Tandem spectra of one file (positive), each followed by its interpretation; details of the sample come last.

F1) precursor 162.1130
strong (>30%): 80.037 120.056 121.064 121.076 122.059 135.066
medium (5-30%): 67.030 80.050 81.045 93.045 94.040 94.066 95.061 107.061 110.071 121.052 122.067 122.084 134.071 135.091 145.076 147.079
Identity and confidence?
Best ion formula, uncertain: C7H16NO3+. This spectrum alone may not be enough to confirm it. Some main peaks are unassigned, so the spectrum may be mixed. Elutes at 689 s.

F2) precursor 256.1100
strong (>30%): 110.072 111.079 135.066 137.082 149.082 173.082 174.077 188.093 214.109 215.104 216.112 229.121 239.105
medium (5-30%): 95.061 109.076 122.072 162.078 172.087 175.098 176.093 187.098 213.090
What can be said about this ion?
Probably not a sample metabolite as such: magnesium adduct ion, MgC18H16+. Estimated probability 0.51. Elutes at 688 s.

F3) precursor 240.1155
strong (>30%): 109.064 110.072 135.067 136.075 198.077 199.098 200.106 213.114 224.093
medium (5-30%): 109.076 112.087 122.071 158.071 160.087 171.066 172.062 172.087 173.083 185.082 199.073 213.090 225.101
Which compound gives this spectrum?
By mass alone: 109.076 C6H9N2+. Elutes at 689 s.

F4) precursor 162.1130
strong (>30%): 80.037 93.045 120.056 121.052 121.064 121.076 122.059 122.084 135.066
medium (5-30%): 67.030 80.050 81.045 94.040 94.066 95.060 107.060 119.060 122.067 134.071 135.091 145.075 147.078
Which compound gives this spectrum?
Best ion formula, uncertain: C7H16NO3+. This spectrum alone may not be enough to confirm it. Some main peaks are unassigned, so the spectrum may be mixed. Elutes at 691 s.

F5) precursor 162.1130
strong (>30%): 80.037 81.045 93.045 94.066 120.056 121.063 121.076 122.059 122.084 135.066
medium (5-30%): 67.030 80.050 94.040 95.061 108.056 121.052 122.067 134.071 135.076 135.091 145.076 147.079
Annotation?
Best ion formula, uncertain: C7H16NO3+. This spectrum alone may not be enough to confirm it. Some main peaks are unassigned, so the spectrum may be mixed. Elutes at 691 s.

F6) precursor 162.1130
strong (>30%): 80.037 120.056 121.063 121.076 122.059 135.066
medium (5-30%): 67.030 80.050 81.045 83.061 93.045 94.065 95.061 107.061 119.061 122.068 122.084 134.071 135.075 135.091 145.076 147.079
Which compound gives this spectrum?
Best ion formula, uncertain: C7H16NO3+. This spectrum alone may not be enough to confirm it. Some main peaks are unassigned, so the spectrum may be mixed. Elutes at 687 s.

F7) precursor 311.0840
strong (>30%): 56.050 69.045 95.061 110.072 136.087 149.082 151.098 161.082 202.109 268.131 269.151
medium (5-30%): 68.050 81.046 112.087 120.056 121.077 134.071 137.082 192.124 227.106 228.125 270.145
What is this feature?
By mass alone: 95.061 C5H7N2+, 81.046 C4H5N2+, 69.045 C3H5N2+, 68.050 C4H6N+, 56.050 C3H6N+. Elutes at 688 s.

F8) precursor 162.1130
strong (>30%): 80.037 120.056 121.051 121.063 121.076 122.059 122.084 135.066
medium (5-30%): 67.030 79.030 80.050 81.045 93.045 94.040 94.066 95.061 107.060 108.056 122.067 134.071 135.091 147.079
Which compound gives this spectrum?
Best ion formula, uncertain: C7H16NO3+. This spectrum alone may not be enough to confirm it. Some main peaks are unassigned, so the spectrum may be mixed. Elutes at 689 s.

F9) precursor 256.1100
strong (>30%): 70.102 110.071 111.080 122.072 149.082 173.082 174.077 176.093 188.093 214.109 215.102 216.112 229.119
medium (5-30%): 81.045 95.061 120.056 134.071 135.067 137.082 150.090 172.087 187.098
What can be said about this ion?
Probably not a sample metabolite as such: magnesium adduct ion, MgC18H16+. Estimated probability 0.51. Elutes at 691 s.

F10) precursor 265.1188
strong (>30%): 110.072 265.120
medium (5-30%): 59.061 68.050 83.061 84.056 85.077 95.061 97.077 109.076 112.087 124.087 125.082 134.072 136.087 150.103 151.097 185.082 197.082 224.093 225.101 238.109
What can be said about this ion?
Best ion formula, uncertain: C13H17N2O4+. A better scan would help confirm this. Estimated probability 0.75. Elutes at 691 s.
Peak formulas, by exact mass: 59.061 C2H7N2+; 68.050 C4H6N+; 83.061 C4H7N2+; 85.077 C4H9N2+; 95.061 C5H7N2+; 97.077 C5H9N2+; 109.076 C6H9N2+; 134.072 C9H10O+•; 150.103 C10H14O+•; 185.082 C9H13O4+ (C4H4N2 lost); 197.082 C10H13O4+ (C3H4N2 lost); 224.093 C11H14NO4+ (C2H3N lost); 225.101 C11H15NO4+•; 238.109 C12H16NO4+ (HCN lost); 265.120 C13H17N2O4+ precursor

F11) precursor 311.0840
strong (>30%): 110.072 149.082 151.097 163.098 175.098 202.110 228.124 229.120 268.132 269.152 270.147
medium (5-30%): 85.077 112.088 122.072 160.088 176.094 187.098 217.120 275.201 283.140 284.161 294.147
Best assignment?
By mass alone: 85.077 C4H9N2+. Elutes at 689 s.

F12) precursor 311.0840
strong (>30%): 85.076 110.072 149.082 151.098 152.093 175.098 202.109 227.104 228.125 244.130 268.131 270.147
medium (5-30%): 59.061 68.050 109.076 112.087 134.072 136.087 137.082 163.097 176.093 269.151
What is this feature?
By mass alone: 109.076 C6H9N2+, 85.076 C4H9N2+, 68.050 C4H6N+, 59.061 C2H7N2+. Elutes at 690 s.

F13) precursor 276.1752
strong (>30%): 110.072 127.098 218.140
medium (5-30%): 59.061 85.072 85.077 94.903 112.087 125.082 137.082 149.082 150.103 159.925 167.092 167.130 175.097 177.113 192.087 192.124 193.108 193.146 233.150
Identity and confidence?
By mass alone: 85.077 C4H9N2+, 59.061 C2H7N2+. Elutes at 688 s.

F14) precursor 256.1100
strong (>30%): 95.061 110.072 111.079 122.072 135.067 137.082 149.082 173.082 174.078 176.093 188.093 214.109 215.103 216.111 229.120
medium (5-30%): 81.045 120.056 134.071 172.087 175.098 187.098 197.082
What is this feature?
Probably not a sample metabolite as such: magnesium adduct ion, MgC18H16+. Estimated probability 0.51. Elutes at 688 s.

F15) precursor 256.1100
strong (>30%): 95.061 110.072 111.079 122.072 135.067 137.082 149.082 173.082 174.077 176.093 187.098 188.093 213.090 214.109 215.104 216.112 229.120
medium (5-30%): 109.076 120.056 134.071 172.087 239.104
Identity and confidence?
By mass alone: 109.076 C6H9N2+, 95.061 C5H7N2+. Elutes at 692 s.

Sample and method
Source given for the study: chemicals
Instrument: Q Exactive Plus
This injection: setting: Metal surface; material: cyclobenzaprine; time: 45 min; dose: 0.01 uM
Title: Swabbing Project Massive Documents data
